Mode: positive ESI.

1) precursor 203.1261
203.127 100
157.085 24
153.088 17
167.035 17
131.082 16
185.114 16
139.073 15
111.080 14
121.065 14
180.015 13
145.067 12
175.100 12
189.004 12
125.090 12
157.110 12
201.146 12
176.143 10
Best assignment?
Ion formula C10H19O4+; adduct and structure open. A better scan would help confirm this. It comes off at 3.9 min.

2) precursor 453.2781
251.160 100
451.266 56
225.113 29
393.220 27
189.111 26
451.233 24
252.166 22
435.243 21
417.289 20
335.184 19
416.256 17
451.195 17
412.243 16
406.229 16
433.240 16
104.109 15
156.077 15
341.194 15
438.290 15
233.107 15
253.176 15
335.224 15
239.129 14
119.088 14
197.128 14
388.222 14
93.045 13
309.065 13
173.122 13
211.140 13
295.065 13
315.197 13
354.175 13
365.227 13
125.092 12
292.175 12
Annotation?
Small ions: 104.109 C5H14NO+. It comes off at 3.9 min.

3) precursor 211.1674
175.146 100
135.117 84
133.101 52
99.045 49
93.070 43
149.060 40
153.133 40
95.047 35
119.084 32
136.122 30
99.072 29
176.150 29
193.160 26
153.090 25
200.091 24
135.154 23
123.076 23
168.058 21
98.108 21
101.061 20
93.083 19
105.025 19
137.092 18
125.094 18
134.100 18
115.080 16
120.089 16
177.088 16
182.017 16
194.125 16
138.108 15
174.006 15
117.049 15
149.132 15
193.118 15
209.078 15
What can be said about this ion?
Best ion formula, uncertain: C13H23O2+. Much of the strong signal is not assigned to this ion. It comes off at 3.9 min.

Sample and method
Species: Homo sapiens
MS platform: maXis
Study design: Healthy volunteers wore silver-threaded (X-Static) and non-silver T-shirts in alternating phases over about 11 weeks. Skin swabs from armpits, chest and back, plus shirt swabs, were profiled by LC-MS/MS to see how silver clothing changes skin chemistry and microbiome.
Clinical group: healthy
Material: skin swab, lower back
Method: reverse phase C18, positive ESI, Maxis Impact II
Time: Week 3
Study: Lululemon clothes study
MassIVE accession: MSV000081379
